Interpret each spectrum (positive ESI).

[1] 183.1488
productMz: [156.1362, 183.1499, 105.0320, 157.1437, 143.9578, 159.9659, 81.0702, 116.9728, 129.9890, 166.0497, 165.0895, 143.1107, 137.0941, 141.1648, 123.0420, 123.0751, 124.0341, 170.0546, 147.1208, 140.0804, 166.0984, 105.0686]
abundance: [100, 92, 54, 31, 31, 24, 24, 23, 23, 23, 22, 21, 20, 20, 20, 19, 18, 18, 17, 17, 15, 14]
Ion formula C10H19N2O+; adduct and structure open. A better scan would help confirm this. Much of the strong signal is not assigned to this ion. tR 7.2 min.

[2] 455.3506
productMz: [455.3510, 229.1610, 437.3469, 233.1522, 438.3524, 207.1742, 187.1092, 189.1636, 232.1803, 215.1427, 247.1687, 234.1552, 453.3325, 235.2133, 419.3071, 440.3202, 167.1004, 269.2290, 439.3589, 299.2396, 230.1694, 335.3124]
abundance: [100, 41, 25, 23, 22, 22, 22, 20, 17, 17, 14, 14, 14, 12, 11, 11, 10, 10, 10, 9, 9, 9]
Ion formula C30H47O3+; adduct and structure open. A better scan would help confirm this. tR 7.2 min.

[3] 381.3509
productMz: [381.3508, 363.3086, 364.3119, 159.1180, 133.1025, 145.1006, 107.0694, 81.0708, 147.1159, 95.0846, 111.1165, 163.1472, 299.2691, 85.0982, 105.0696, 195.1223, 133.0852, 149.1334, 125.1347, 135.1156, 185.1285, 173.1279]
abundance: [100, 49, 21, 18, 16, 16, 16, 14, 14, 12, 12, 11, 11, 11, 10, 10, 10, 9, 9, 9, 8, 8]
Tentative composition C28H45+. A better scan would help confirm this. tR 7.1 min.

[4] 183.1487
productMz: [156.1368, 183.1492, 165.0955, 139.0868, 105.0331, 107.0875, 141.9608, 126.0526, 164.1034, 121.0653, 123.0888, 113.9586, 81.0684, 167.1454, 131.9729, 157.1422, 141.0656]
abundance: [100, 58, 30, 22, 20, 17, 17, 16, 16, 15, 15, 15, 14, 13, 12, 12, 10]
Ion formula C10H19N2O+; adduct and structure open. A better scan would help confirm this. tR 7.2 min.

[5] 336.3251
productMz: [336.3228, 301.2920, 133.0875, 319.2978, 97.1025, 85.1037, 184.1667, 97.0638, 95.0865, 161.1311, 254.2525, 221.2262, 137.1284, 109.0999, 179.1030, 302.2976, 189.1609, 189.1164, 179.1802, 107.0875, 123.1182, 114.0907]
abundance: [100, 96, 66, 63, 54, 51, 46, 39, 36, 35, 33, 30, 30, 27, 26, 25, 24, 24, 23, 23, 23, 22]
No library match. Formula: undetermined. Neutral losses: NH3 to 319.2978. By mass alone: 95.0865 C7H11+. tR 7.1 min.

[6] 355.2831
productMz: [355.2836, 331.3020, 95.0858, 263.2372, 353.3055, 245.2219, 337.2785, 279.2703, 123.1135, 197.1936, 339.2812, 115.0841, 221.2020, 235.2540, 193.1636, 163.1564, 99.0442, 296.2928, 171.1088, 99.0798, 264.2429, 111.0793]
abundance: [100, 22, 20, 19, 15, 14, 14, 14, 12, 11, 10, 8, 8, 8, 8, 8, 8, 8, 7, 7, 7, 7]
Ion formula C21H39O4+; adduct and structure open. A better scan would help confirm this. tR 7.2 min.

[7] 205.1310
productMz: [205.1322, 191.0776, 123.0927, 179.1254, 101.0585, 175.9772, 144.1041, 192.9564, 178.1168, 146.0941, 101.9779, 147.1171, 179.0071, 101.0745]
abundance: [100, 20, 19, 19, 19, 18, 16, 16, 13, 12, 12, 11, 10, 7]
Ion formula C10H18N2NaO+; adduct and structure open. Another ion of the same compound would help confirm this. tR 7.2 min.

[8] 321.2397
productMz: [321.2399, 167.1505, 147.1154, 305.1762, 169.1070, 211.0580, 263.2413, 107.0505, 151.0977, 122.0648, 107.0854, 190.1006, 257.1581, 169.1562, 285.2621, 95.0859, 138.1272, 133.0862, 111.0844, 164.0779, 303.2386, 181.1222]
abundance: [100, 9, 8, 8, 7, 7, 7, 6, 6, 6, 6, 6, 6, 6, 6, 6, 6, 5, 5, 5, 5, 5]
Tentative composition C18H34NaO3+. Another ion of the same compound would help confirm this. tR 7.1 min.

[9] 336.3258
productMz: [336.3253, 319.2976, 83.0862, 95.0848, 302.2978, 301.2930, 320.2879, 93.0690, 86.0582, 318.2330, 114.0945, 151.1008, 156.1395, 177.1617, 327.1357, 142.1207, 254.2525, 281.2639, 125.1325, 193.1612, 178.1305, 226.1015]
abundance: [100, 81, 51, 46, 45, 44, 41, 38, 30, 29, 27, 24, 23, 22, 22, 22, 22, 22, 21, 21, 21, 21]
Tentative composition C22H42NO+. tR 7.2 min.

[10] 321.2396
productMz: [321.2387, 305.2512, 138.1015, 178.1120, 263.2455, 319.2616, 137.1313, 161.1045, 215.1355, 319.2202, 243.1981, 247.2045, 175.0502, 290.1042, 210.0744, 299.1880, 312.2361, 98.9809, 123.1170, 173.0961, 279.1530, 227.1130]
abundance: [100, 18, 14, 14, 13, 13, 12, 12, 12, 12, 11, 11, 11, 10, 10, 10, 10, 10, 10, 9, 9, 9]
Ion formula C18H34NaO3+; adduct and structure open. Another ion of the same compound would help confirm this. tR 7.1 min.

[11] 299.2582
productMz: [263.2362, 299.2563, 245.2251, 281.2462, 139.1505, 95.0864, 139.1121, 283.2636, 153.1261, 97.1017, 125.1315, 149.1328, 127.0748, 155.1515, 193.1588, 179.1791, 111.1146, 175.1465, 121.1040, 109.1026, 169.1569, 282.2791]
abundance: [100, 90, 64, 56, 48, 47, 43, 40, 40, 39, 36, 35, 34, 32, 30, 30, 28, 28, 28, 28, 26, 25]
C18H35O3+; most likely C18H34O3 as [M+H]+. No structure assigned. tR 7.1 min.

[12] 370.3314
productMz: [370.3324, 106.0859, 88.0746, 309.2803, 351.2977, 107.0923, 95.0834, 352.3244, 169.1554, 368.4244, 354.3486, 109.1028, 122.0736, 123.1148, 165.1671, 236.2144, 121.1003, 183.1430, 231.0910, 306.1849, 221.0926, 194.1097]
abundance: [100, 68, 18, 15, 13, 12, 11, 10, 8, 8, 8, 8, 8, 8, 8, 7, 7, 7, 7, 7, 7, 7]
Ion formula C22H44NO3+; adduct and structure open. tR 7.1 min.

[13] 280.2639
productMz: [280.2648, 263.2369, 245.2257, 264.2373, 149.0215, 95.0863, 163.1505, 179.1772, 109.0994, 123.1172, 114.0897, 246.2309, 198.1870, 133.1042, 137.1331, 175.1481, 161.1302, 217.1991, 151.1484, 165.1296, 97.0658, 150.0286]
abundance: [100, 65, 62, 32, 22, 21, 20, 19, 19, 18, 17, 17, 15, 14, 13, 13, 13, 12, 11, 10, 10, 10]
A weak lead: FA 18:2 amide, C18H33NO, [M+H]+. tR 7.2 min.

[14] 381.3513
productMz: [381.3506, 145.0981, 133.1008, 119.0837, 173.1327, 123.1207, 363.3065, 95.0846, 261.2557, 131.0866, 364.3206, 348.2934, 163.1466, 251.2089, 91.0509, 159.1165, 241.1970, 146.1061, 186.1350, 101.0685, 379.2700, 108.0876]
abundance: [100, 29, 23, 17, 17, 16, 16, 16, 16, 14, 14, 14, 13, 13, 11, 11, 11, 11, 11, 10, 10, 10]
Tentative composition C28H45+. A better scan would help confirm this. tR 7.2 min.

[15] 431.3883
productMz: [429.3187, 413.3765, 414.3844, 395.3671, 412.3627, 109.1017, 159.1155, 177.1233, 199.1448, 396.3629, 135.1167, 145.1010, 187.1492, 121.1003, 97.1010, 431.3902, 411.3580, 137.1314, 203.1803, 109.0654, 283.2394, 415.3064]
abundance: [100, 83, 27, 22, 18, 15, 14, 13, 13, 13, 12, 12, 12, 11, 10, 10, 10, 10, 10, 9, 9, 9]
label: [null, "C29H49O+ loss of H2O", "C29H50O+•", "C29H47+ loss of 2 H2O", null, "C8H13+", null, null, null, null, "C10H15+", "C11H13+", "C14H19+", "C9H13+", "C7H13+", "C29H51O2+ (precursor)", null, null, "C15H23+", "C7H9O+", null, null]
Ion formula C29H51O2+; adduct and structure open. (p = 0.94). tR 7.1 min.

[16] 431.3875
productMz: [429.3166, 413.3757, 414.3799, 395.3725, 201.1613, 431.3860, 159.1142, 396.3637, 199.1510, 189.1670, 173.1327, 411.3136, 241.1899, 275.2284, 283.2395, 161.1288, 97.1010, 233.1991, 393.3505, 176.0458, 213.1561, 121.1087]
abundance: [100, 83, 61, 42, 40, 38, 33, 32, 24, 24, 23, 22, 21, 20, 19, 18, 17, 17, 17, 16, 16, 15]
Ion formula C29H51O2+; adduct and structure open. A better scan would help confirm this. Much of the strong signal is not assigned to this ion. tR 7.2 min.

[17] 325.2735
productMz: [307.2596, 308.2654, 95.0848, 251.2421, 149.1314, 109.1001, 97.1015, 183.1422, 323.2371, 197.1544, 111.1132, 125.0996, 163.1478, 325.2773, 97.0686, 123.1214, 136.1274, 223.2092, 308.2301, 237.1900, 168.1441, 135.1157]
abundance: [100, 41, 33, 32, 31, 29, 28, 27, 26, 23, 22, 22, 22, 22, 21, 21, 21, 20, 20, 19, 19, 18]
Tentative composition C20H37O3+. Much of the strong signal is not assigned to this ion. tR 7.3 min.

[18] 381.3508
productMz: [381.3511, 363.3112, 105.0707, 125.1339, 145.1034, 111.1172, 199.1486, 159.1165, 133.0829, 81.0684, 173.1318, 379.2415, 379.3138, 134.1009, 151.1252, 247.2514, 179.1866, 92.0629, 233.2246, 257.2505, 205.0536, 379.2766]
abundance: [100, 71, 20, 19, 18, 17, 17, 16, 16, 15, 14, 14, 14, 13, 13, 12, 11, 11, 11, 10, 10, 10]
Tentative composition C28H45+. A better scan would help confirm this. tR 7.1 min.

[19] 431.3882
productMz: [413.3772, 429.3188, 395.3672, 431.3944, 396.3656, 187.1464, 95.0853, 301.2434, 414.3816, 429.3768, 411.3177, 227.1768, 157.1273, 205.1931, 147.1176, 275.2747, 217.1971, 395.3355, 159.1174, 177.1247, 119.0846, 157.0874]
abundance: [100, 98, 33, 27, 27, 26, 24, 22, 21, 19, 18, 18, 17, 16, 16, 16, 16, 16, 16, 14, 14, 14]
Ion formula C29H51O2+; adduct and structure open. Much of the strong signal is not assigned to this ion. tR 7.2 min.

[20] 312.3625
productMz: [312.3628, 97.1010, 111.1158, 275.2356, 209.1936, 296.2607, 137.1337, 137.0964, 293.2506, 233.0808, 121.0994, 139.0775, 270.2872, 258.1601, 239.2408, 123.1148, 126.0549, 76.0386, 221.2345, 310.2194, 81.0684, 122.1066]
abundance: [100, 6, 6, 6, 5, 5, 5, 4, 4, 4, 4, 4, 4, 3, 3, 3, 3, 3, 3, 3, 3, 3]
Tentative composition C21H46N+. tR 7.1 min.

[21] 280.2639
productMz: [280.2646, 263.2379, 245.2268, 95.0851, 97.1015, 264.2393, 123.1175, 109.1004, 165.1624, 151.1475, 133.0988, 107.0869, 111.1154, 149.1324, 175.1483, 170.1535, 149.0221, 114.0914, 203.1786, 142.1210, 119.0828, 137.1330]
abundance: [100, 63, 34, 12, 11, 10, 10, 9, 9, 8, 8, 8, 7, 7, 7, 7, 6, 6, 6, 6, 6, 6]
label: ["C18H34NO+ (precursor)", "C18H31O+ loss of NH3", "C18H29+ loss of H2O + NH3", "C7H11+", "C7H13+", null, "C9H15+", "C8H13+", null, "C11H19+", null, null, null, "C11H17+", null, "C10H20NO+", null, "C6H12NO+", "C15H23+ loss of C3H11NO", null, null, "C10H17+"]
A weak lead: FA 18:2 amide, C18H33NO, [M+H]+. (p = 0.59). tR 7.1 min.

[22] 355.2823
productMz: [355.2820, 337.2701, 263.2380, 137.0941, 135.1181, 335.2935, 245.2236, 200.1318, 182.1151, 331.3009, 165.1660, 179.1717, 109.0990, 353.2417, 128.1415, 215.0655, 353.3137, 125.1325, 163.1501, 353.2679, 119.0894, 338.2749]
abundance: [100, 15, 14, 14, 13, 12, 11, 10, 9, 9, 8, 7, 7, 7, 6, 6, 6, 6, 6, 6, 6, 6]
Ion formula C21H39O4+; adduct and structure open. A better scan would help confirm this. tR 7.1 min.

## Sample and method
Listed for the study as a whole: Homo sapiens, environmental samples
Mass spectrometer: maXis
Preparation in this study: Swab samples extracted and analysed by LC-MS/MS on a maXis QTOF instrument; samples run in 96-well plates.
Sample: material: house floor surface
Dataset: Amazon skin and environmental samples
